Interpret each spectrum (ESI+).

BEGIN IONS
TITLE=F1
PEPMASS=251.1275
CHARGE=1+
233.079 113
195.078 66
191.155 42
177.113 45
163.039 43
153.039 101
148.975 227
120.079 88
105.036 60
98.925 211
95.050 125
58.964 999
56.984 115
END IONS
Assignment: Tentative composition C14H19O4+. A better scan would help confirm this. Some main peaks are unassigned, so the spectrum may be mixed. tR 55.1 min.

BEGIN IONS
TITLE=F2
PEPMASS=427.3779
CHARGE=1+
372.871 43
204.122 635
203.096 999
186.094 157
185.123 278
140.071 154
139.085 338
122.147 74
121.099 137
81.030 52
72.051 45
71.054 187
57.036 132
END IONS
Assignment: Tentative composition C26H51O4+. A better scan would help confirm this. Some main peaks are unassigned, so the spectrum may be mixed. tR 55.1 min.

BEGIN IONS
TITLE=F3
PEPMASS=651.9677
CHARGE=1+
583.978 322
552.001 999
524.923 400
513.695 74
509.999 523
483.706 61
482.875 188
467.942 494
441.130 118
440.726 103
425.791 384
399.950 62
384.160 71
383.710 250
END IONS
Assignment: Likely inorganic or metal-containing ion. tR 55.1 min.

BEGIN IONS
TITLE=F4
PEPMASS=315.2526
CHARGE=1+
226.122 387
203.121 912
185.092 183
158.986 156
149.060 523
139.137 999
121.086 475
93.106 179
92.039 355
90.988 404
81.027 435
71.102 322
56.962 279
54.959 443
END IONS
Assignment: Not annotated. tR 55.1 min.

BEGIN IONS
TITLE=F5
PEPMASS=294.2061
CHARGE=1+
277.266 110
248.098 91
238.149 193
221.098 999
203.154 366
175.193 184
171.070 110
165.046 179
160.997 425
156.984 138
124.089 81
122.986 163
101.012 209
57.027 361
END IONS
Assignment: Tentative composition C17H28NO3+. A better scan would help confirm this. Some main peaks are unassigned, so the spectrum may be mixed. tR 55.1 min.

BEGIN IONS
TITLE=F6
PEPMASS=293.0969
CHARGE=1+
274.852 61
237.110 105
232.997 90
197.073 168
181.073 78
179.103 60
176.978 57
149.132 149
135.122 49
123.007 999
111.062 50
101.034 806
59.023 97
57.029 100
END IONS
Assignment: No annotation. tR 55.1 min.

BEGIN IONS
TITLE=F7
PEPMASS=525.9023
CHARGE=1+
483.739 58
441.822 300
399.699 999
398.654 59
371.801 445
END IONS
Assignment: Likely inorganic or metal-containing ion. tR 55.1 min.

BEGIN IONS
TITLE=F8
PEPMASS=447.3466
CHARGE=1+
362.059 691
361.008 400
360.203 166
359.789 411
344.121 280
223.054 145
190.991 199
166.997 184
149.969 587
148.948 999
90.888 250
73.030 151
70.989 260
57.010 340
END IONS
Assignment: Tentative composition C28H47O4+. Some main peaks are unassigned, so the spectrum may be mixed. tR 55.1 min.

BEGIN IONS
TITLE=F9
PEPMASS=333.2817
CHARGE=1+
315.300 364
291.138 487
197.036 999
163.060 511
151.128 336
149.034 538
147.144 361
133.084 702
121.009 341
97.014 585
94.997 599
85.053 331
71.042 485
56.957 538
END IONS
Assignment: No confident match or formula. tR 55.1 min.

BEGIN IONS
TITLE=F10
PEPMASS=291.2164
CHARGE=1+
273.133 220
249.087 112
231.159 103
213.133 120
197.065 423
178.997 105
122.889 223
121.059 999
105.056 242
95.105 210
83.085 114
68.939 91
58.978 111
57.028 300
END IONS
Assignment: Unknown. tR 55.1 min.

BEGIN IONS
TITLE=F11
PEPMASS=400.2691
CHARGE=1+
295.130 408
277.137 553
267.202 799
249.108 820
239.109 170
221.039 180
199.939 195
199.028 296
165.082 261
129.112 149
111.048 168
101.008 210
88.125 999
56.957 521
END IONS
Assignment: Tentative composition C21H38NO6+. Some main peaks are unassigned, so the spectrum may be mixed. tR 55.1 min.

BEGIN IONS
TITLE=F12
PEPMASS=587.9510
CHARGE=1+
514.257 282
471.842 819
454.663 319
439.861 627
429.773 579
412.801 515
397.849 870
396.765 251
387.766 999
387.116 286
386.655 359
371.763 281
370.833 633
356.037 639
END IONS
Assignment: Likely inorganic or metal-containing ion. tR 55.2 min.

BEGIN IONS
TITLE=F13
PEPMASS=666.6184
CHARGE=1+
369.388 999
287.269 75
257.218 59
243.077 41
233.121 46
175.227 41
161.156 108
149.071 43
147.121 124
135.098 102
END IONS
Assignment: Composition C45H80NO2+; not identified further. A better scan would help confirm this. Some main peaks are unassigned, so the spectrum may be mixed. tR 55.2 min.

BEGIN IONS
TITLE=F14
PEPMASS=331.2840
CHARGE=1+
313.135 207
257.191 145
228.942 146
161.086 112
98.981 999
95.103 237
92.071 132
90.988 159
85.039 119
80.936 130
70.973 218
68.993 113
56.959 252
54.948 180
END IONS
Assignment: Not annotated. tR 55.2 min.

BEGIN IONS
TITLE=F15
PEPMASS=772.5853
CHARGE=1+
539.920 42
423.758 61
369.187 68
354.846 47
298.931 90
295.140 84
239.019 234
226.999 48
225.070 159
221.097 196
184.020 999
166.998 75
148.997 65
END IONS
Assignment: Tentative composition C43H83NO8P+. tR 55.2 min.

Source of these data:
Source: Homo sapiens
MS platform: Orbitrap Eclipse
Study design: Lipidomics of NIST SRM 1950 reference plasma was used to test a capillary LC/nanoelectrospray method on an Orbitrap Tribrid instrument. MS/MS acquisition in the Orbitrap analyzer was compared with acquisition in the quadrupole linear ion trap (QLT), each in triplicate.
Sample: material: plasma (NIST SRM 1950 reference material); method: MS/MS in quadrupole linear ion trap
Dataset: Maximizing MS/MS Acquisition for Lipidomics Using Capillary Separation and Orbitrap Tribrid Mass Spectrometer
